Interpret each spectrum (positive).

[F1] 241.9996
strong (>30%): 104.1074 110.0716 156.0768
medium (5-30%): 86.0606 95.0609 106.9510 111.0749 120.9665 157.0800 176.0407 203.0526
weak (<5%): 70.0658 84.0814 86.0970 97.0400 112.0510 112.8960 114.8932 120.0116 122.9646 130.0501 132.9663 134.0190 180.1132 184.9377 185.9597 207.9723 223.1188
Likely inorganic or metal-containing ion. A better scan would help confirm this. (p = 0.78). RT = 14 s

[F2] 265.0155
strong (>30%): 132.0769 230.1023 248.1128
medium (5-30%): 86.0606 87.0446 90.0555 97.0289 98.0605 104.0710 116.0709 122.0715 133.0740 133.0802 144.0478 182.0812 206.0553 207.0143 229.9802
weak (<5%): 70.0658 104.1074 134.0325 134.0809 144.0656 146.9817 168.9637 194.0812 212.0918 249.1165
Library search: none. No confident formula. Losses from the precursor: H2O + NH3 to 229.9802. Small ions: 97.0289 C5H5O2+. RT = 14 s

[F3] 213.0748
strong (>30%): 70.0659 [C4H8N+] 80.0501 [C5H6N+] 109.0764 [C6H9N2+]
medium (5-30%): 61.0404 72.0814 [C4H10N+] 73.0291 [C3H5O2+] 74.0066 76.0223 81.0535 84.0450 [C4H6NO+] 84.0814 [C5H10N+] 86.0970 [C5H12N+] 90.0555 [C3H8NO2+] 96.0688 110.0716 [C5H8N3+] 110.0798 116.0709 [C5H10NO2+ (loss of CH4KN3)] 120.0115 124.0871 [C6H10N3+ (loss of H4KNO2)] 130.0501 133.0496 153.0660 156.0769 [C6H10N3O2+ (loss of H4KN)] 162.0220 166.0976 168.1129 170.0925 179.0485
[M+K]+ of C6H14N4O2; best candidate, uncertain: Arginine, NC(N)=NCCCC(N)C(=O)O. A better scan would help confirm this. (p = 0.53). RT = 15 s.
Structure candidates for C6H14N4O2 [M+K]+, most likely first: Arginine, NC(N)=NCCCC(N)C(=O)O, p=53%; other, p=47%

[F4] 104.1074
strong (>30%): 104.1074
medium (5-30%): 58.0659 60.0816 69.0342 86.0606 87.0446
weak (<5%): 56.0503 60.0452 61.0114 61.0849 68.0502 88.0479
Ion formula C5H14NO+; adduct and structure open. RT = 15 s

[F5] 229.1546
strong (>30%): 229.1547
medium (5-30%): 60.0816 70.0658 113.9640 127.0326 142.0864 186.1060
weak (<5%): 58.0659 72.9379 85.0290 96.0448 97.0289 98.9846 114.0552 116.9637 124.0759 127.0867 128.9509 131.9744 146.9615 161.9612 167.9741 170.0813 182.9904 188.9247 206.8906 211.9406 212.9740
Ion formula probably C11H21N2O3+. A better scan would help confirm this. RT = 17 s

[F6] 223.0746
strong (>30%): 88.0221 [C3H6NS+] 134.0271 [C4H8NO2S+ (loss of C3H7NO2)]
medium (5-30%): 56.0503 [C3H6N+] 60.0451 [C2H6NO+] 70.0659 [C4H8N+] 72.0814 [C4H10N+] 84.0814 [C5H10N+] 86.0970 [C5H12N+] 100.0220 [C4H6NS+] 102.0554 [C4H8NO2+] 103.0394 [C4H7O3+] 109.0288 [C6H5O2+] 127.0392 [C6H7O3+ (loss of CH8N2OS)] 129.1025 [C6H13N2O+ (loss of CH2O3S)] 130.0863 [C6H12NO2+ (loss of CH3NO2S)] 166.1137 178.0533 [C6H12NO3S+ (loss of CH3NO)] 223.0746 [precursor]
weak (<5%): 60.0564 69.0342 [C4H5O+] 84.0450 [C4H6NO+] 85.0290 98.9846 120.0657 135.0305 136.0227 146.0271 [C5H8NO2S+ (loss of C2H7NO2)] 155.9746
[M+H]+ of C7H14N2O4S; best candidate, uncertain: Cystathionine, NC(CCSCC(N)C(=O)O)C(=O)O. (p = 0.57). RT = 19 s.
Structure candidates for C7H14N2O4S [M+H]+, most likely first: Cystathionine, NC(CCSCC(N)C(=O)O)C(=O)O, p=57%; other, p=43%

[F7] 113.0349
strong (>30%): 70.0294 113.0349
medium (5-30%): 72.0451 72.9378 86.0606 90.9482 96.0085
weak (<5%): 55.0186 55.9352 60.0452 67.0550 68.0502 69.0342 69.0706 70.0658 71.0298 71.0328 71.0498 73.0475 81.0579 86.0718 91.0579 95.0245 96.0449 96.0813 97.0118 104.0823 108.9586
[M+H]+ of C4H4N2O2, probably Uracil, O=c1cc[nH]c(=O)[nH]1. RT = 20 s

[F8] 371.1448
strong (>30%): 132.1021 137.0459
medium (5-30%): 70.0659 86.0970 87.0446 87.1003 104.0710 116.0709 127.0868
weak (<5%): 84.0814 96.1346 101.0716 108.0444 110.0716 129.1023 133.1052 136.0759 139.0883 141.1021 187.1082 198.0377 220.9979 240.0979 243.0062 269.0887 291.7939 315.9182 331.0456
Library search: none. No confident formula. Small ions: 137.0459 C5H5N4O+, 132.1021 C6H14NO2+, 127.0868 C6H11N2O+, 116.0709 C5H10NO2+, 104.0710 C4H10NO2+, 87.0446 C4H7O2+, 86.0970 C5H12N+. Possible markers: 86.0970 (leucine or isoleucine immonium). RT = 22 s

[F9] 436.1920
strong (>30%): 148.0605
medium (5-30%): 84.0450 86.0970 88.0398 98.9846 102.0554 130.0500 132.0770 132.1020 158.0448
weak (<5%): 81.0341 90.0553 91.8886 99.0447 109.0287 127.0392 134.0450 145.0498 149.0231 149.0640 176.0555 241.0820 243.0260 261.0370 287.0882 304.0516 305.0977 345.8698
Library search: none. Tentative formulas, best first: C17H30N3O10+, score 0.18. Small ions: 132.1020 C6H14NO2+, 130.0500 C5H8NO3+, 102.0554 C4H8NO2+, 88.0398 C3H6NO2+, 86.0970 C5H12N+, 84.0450 C4H6NO+. RT = 23 s

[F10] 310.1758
strong (>30%): 70.0658 [C4H8N+] 213.1234 [C10H17N2O3+ (loss of C5H7NO)] 310.1761 [precursor]
medium (5-30%): 98.0605 [C5H8NO+] 116.0709 [C5H10NO2+] 126.0552 [C6H8NO2+] 167.1181 [C9H15N2O+] 188.0013 195.1129 [C10H15N2O2+] 214.1270 292.0479
weak (<5%): 60.0452 71.0691 84.0451 99.0638 121.0287 127.0585 130.0501 132.0115 136.0757 167.0339 181.0641 190.0170 196.1163 197.0444 218.0118 274.0917 292.1029
[M+H]+ of C15H23N3O4; probably Pro-Pro-Pro, O=C(O)C1CCCN1C(=O)C1CCCN1C(=O)C1CCCN1 or a near isomer. (p = 0.77). RT = 24 s.
Structure candidates for C15H23N3O4 [M+H]+, most likely first: Pro-Pro-Pro, O=C(O)C1CCCN1C(=O)C1CCCN1C(=O)C1CCCN1, p=77%; other, p=23%

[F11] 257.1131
strong (>30%): 104.1074 [C5H14NO+] 125.0711 [C6H9N2O+] 240.0865 [C11H14NO5+ (loss of NH3)] 257.1131 [precursor]
medium (5-30%): 70.0659 [C4H8N+] 84.0813 [C5H10N+] 86.0970 [C5H12N+] 108.0448 [C6H6NO+] 116.0280 125.0000 126.0123 126.0744 127.0503 [C5H7N2O2+] 129.1024 [C6H13N2O+] 144.0227 149.0234 [C8H5O3+] 184.0732 215.9117 241.0899
weak (<5%): 72.0813 84.0450 [C4H6NO+] 97.0288 [C5H5O2+] 125.0042 126.0789 130.0498 175.1200 181.0972 233.9229
[M+H]+ of C11H16N2O5; best candidate, uncertain: 1-(beta-Ribofuranosyl)-1,4-dihydronicotinamide, NC(=O)C1=CN(C2OC(CO)C(O)C2O)C=CC1. (p = 0.61). RT = 24 s.
Structure candidates for C11H16N2O5 [M+H]+, most likely first: 1-(beta-Ribofuranosyl)-1,4-dihydronicotinamide, NC(=O)C1=CN(C2OC(CO)C(O)C2O)C=CC1, p=61%; other, p=39%

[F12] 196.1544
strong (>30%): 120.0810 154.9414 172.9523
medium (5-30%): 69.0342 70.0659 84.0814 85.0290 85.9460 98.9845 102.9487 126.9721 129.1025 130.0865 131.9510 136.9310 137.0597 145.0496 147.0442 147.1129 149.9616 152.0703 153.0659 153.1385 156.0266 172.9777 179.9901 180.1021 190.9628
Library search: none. No confident formula. RT = 25 s

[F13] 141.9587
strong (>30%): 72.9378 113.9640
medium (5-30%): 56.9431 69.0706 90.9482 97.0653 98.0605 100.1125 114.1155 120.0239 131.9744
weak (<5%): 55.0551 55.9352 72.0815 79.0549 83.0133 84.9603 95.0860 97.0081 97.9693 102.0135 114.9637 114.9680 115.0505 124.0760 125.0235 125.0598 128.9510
Likely inorganic or metal-containing ion. (p = 0.80). RT = 25 s

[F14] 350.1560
strong (>30%): 130.0500 [C5H8NO3+] 148.0605 [C5H10NO4+]
medium (5-30%): 70.0658 [C4H8N+] 84.0450 [C4H6NO+] 84.0814 [C5H10N+] 86.0971 [C5H12N+] 88.0399 [C3H6NO2+] 90.0556 [C3H8NO2+] 102.0555 [C4H8NO2+] 129.1025 [C6H13N2O+] 134.0272 149.0640 158.0448 [C6H8NO4+] 164.1071 [C10H14NO+] 167.0817 [C8H11N2O2+] 190.0500 [C10H8NO3+] 267.1341 315.1547
weak (<5%): 56.0503 [C3H6N+] 74.0607 91.8875 104.0532 136.0620 154.0501 [C7H8NO3+] 185.0916 [C8H13N2O3+] 186.1239 189.1229 230.1209
C13H24N3O8+; most likely C13H20N2O8 as [M+NH4]+. No structure assigned. A better scan would help confirm this. (p = 0.79). RT = 26 s

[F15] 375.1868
strong (>30%): 86.0970 [C5H12N+] 129.1024 [C6H13N2O+]
medium (5-30%): 70.0658 [C4H8N+] 72.0815 [C4H10N+] 84.0450 [C4H6NO+] 84.0814 [C5H10N+] 87.1004 88.0399 [C3H6NO2+] 129.0660 [C5H9N2O2+] 130.0501 [C5H8NO3+] 134.0449 [C4H8NO4+] 147.0765 [C5H11N2O3+] 148.0605 [C5H10NO4+] 183.1133 [C9H15N2O2+] 196.1444 [C10H18N3O+] 197.1284 [C10H17N2O2+] 201.1234 [C9H17N2O3+] 209.0923 [C10H13N2O3+] 215.1391 [C10H19N2O3+] 226.1185 [C10H16N3O3+] 229.1182 [C10H17N2O4+] 243.1339 [C11H19N2O4+] 244.1290 [C10H18N3O4+] 245.0768 [C9H13N2O6+] 263.0869
weak (<5%): 69.0706 [C5H9+] 101.0714 [C4H9N2O+] 262.1399 [C10H20N3O5+]
[M+H]+ of C15H26N4O7; a weak lead is Ile-Glu-Asn, CCC(C)C(N)C(=O)NC(CCC(=O)O)C(=O)NC(CC(N)=O)C(=O)O or something close to it. (p = 0.50). RT = 26 s

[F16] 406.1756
strong (>30%): 84.0450 [C4H6NO+] 104.0532 [C4H10NS+] 128.0820 [C5H10N3O+] 129.0660 [C5H9N2O2+] 130.0501 [C5H8NO3+] 148.0604 [C5H10NO4+] 150.0584 [C5H12NO2S+] 239.1137 [C10H15N4O3+] 240.0981 [C10H14N3O4+] 388.1643
medium (5-30%): 56.0502 [C3H6N+] 70.0658 [C4H8N+] 72.0814 [C4H10N+] 83.0610 [C4H7N2+] 101.0714 [C4H9N2O+] 102.0555 [C4H8NO2+] 125.0474 [C6H7NO2+•] 129.1025 [C6H13N2O+] 133.0316 [C5H9O2S+] 147.0769 [C5H11N2O3+] 167.0819 [C8H11N2O2+] 209.0918 [C10H13N2O3+] 211.1187 212.1028 [C9H14N3O3+] 223.0709 [C8H9N5O3+•] 257.1248 [C10H17N4O4+] 260.1055 261.0908 [C10H17N2O4S+]
[M+H]+ of C15H27N5O6S; a weak lead is Gln-Gln-Met, CSCCC(NC(=O)C(CCC(N)=O)NC(=O)C(N)CCC(N)=O)C(=O)O or something close to it. (p = 0.50). RT = 26 s.
Structure candidates for C15H27N5O6S [M+H]+, most likely first: Gln-Gln-Met, CSCCC(NC(=O)C(CCC(N)=O)NC(=O)C(N)CCC(N)=O)C(=O)O, p=50%; other, p=50%

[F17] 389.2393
strong (>30%): 86.0970 [C5H12N+] 129.1024 [C6H13N2O+] 149.0234 [C8H5O3+]
medium (5-30%): 57.0707 [C4H9+] 71.0862 [C5H11+] 72.0814 [C4H10N+] 84.0450 [C4H6NO+] 84.0814 [C5H10N+] 102.0554 [C4H8NO2+] 110.0717 [C5H8N3+] 130.0500 [C5H8NO3+] 130.1058 131.1181 [C6H15N2O+] 143.1180 [C7H15N2O+] 148.0603 [C5H10NO4+] 167.0339 [C8H7O4+] 173.0421 173.1286 [C8H17N2O2+] 215.1394 [C10H19N2O3+] 222.1240 240.1341 [C11H18N3O3+] 241.0819 242.1500 [C11H20N3O3+] 243.1340 [C11H19N2O4+] 258.1447 [C11H20N3O4+] 259.0923 [C10H15N2O6+] 276.1666 371.2293 [C17H31N4O5+ (loss of H2O)]
[M+H]+ of C17H32N4O6; a weak lead is Lys-Glu-Ile, CCC(C)C(NC(=O)C(CCC(=O)O)NC(=O)C(N)CCCCN)C(=O)O or something close to it. Likely class: Polypeptides. (p = 0.51). RT = 28 s

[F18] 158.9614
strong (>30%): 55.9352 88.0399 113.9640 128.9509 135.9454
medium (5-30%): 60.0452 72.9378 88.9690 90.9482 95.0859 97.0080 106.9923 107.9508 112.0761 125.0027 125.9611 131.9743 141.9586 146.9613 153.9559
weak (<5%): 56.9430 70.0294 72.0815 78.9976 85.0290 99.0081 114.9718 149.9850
Likely inorganic or metal-containing ion. (p = 0.80). RT = 29 s

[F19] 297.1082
strong (>30%): 166.0724 [C5H12NO5+] 234.1124 280.1180
medium (5-30%): 85.0403 [C3H5N2O+] 88.0399 [C3H6NO2+] 91.0547 [C7H7+] 120.0810 [C8H10N+] 131.0579 132.0809 [C9H10N+] 136.0758 [C8H10NO+] 144.0807 [C10H10N+] 152.0570 165.0547 [C9H9O3+] 182.0812 [C9H12NO3+] 216.0657 [C12H10NO3+ (loss of CH7NO3)] 235.1158 237.0865 251.1026 [C12H15N2O4+ (loss of CH2O2)] 252.1236 262.0709 [C13H12NO5+ (loss of H2O + NH3)] 262.1075
weak (<5%): 107.0495 [C7H7O+] 119.0495 [C8H7O+] 123.0443 [C7H7O2+] 147.0443 167.0758 198.0915 216.1021
[M+H]+ of C13H16N2O6; a weak lead is Aspartyltyrosine, NC(CC(=O)O)C(=O)NC(Cc1ccc(O)cc1)C(=O)O or something close to it. Likely class: Carboxylic acids and derivatives. (p = 0.60). RT = 30 s.
Structure candidates for C13H16N2O6 [M+H]+, most likely first: Aspartyltyrosine, NC(CC(=O)O)C(=O)NC(Cc1ccc(O)cc1)C(=O)O, p=60%; NC(CC(=O)NC(Cc1ccc(O)cc1)C(=O)O)C(=O)O, p=8%; other, p=32%

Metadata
Organism: Homo sapiens
Mass spectrometer: Q Exactive
Study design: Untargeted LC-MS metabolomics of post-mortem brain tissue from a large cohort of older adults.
Sample: material: brain tissue
Study: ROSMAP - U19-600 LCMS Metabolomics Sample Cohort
